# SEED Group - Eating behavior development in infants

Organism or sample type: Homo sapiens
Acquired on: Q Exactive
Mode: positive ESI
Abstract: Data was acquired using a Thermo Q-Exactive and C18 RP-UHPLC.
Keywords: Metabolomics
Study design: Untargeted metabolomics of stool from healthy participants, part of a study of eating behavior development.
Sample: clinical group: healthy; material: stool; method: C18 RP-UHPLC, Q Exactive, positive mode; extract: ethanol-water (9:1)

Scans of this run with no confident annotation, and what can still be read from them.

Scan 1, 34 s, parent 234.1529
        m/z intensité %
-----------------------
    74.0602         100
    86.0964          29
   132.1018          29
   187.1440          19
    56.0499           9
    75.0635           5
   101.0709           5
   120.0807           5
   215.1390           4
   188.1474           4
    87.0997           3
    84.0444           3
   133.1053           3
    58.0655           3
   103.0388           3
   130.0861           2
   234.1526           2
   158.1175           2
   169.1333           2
[M+H]+ of C10H20N2O4; a weak lead is Ile-Thr, CCC(C)C(N)C(=O)NC(C(=O)O)C(C)O or something close to it. What was isolated is the M+1 isotope of that ion. (p = 0.50)

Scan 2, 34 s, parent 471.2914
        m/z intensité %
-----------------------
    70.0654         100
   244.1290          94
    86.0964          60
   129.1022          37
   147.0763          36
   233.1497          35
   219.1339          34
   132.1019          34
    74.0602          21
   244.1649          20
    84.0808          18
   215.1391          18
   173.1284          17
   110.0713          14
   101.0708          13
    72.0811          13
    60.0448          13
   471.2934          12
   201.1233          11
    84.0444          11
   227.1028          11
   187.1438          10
Tentative composition C21H39N6O6+. (p = 0.59).
Fragment ions: m/z 60.0448 C2H6NO+ | m/z 70.0654 C4H8N+ | m/z 72.0811 C4H10N+ | m/z 74.0602 C3H8NO+ | m/z 84.0444 C4H6NO+ | m/z 84.0808 C5H10N+ | m/z 86.0964 C5H12N+ | m/z 101.0708 C4H9N2O+ | m/z 110.0713 C5H8N3+ | m/z 129.1022 C6H13N2O+ | m/z 132.1019 C6H14NO2+ | m/z 147.0763 C5H11N2O3+ | m/z 173.1284 C8H17N2O2+ | m/z 187.1438 C9H19N2O2+ | m/z 201.1233 C9H17N2O3+ | m/z 215.1391 C10H19N2O3+ | m/z 219.1339 C9H19N2O4+ | m/z 233.1497 C10H21N2O4+ | m/z 244.1290 C10H18N3O4+ | m/z 244.1649 C11H22N3O3+ | m/z 471.2934 C21H39N6O6+ (precursor)

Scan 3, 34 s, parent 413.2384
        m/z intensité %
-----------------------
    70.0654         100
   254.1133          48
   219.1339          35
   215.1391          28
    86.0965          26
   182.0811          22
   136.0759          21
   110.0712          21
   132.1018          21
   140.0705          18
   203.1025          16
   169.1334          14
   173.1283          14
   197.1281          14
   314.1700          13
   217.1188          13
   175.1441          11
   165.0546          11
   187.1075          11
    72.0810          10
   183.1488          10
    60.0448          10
Tentative composition C19H33N4O6+. (p = 0.80).
Fragment ions: m/z 60.0448 C2H6NO+ | m/z 70.0654 C4H8N+ | m/z 72.0810 C4H10N+ | m/z 86.0965 C5H12N+ | m/z 110.0712 C5H8N3+ | m/z 132.1018 C6H14NO2+ | m/z 136.0759 C8H10NO+ | m/z 140.0705 C7H10NO2+ | m/z 165.0546 C9H9O3+ | m/z 169.1334 C9H17N2O+ | m/z 173.1283 C8H17N2O2+ | m/z 175.1441 C8H19N2O2+ | m/z 182.0811 C9H12NO3+ | m/z 183.1488 C10H19N2O+ | m/z 187.1075 C8H15N2O3+ | m/z 197.1281 C10H17N2O2+ | m/z 203.1025 C8H15N2O4+ | m/z 215.1391 C10H19N2O3+ | m/z 217.1188 C9H17N2O4+ | m/z 219.1339 C9H19N2O4+ | m/z 254.1133 C11H16N3O4+ | m/z 314.1700 C14H24N3O5+ (loss of C5H9NO)
